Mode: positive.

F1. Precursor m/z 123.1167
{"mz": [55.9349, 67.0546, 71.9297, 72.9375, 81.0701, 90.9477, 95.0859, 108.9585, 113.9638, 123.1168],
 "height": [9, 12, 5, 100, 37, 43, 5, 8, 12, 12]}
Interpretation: Ion formula C9H15+; adduct and structure open. A better scan would help confirm this. Some main peaks are unassigned, so the spectrum may be mixed. It comes off at 5.3 min.

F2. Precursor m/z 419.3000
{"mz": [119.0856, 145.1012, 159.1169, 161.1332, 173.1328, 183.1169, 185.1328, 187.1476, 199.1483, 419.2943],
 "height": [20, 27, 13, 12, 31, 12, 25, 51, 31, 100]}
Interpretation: Tentative formulas, best first: C22H43O7+ (96% of fragment height). If right, neutral C22H42O7, [M+H]+. If C22H43O7+: main product ions: 199.1483 C15H19+, 187.1476 C14H19+, 185.1328 C14H17+, 183.1169 C14H15+, 173.1328 C13H17+, 161.1332 C12H17+, 159.1169 C12H15+, 145.1012 C11H13+, 119.0856 C9H11+. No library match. It comes off at 5.3 min.

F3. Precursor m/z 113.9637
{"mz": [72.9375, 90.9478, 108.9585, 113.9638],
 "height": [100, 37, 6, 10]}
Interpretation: Reads as iron adduct ion (FeC2H4NO+). It comes off at 5.4 min.

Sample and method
Organism or sample type: Mus musculus
Instrument: Q Exactive
Method: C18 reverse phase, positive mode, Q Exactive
Strain: C57BL/6N
Social defeat: SD
Treatment: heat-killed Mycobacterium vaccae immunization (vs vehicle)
Latitude and longitude as deposited: 40.10 N, 107.25 W
Time: day 62
Material: feces
Setting: chronic disruption of rhythms
Dataset: ONR Primary - Stool
MassIVE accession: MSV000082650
